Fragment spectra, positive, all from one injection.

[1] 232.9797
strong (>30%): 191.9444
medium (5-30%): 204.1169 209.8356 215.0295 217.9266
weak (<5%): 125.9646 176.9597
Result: Reads as inorganic or metal-containing ion. RT = 628 s Energy setting: 35.

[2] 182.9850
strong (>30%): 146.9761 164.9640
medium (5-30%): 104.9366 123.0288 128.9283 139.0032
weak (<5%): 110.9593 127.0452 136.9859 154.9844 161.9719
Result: Reads as inorganic or metal-containing ion. The spectrum may be mixed. RT = 629 s Energy setting: 35.

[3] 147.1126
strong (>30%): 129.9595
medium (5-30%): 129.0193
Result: Best ion formula, uncertain: C6H15N2O2+. Much of the strong signal is not assigned to this ion. RT = 631 s Energy setting: 35.

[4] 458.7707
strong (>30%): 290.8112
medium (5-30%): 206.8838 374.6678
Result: Reads as inorganic or metal-containing ion. RT = 638 s Energy setting: 35.

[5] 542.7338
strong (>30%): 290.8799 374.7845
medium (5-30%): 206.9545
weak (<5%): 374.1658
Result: Reads as inorganic or metal-containing ion. RT = 640 s Energy setting: 35.

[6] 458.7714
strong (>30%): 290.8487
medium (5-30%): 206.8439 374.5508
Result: Reads as inorganic or metal-containing ion. A better scan would help confirm this. RT = 643 s Energy setting: 35.

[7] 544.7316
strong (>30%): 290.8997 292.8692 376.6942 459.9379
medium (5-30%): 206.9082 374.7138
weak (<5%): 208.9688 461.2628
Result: Reads as inorganic or metal-containing ion. RT = 643 s Energy setting: 35.

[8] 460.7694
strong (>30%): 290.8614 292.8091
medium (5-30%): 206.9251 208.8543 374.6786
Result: Reads as inorganic or metal-containing ion. RT = 645 s Energy setting: 35.

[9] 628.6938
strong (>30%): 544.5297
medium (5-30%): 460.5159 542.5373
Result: Reads as inorganic or metal-containing ion. RT = 646 s Energy setting: 35.

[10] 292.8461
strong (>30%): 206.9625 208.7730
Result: Reads as inorganic or metal-containing ion. RT = 646 s Energy setting: 35.

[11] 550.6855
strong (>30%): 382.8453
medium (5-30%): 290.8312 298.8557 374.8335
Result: Reads as inorganic or metal-containing ion. RT = 650 s Energy setting: 35.

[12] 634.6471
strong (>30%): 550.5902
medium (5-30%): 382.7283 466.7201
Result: Reads as inorganic or metal-containing ion. RT = 651 s Energy setting: 35.

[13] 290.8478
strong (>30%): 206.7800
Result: Reads as inorganic or metal-containing ion. A better scan would help confirm this. RT = 661 s Energy setting: 35.

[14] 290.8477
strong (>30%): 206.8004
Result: Reads as inorganic or metal-containing ion. A better scan would help confirm this. RT = 663 s Energy setting: 35.

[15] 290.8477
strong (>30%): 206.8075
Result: Reads as inorganic or metal-containing ion. A better scan would help confirm this. RT = 665 s Energy setting: 35.

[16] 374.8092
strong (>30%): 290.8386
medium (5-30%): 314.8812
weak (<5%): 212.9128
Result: Reads as inorganic or metal-containing ion. RT = 666 s Energy setting: 35.

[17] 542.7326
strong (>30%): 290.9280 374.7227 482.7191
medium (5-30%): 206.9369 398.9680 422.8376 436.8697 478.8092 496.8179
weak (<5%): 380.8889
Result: Reads as inorganic or metal-containing ion. RT = 667 s Energy setting: 35.

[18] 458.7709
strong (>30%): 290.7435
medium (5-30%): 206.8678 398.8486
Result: Reads as inorganic or metal-containing ion. RT = 667 s Energy setting: 35.

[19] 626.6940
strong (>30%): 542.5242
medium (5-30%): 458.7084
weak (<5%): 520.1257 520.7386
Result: Reads as inorganic or metal-containing ion. RT = 669 s Energy setting: 35.

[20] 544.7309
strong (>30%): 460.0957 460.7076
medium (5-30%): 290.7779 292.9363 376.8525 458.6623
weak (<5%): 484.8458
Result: Reads as inorganic or metal-containing ion. RT = 670 s Energy setting: 35.

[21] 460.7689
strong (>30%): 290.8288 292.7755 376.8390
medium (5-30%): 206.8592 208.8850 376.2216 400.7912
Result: Reads as inorganic or metal-containing ion. RT = 670 s Energy setting: 35.

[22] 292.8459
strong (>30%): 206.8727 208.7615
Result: Reads as inorganic or metal-containing ion. RT = 671 s Energy setting: 35.

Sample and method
Listed for the study as a whole: Petroselinum crispum, blank sample
MS platform: LTQ-FT (Thermo Fisher Scientific)
Run details: organism: Petroselinum crispum; treatment: cultivation shelf grown, 34S labeled; cultivar: Paramount; tissue: shoot
Dataset: LC-MS analysis of parsley
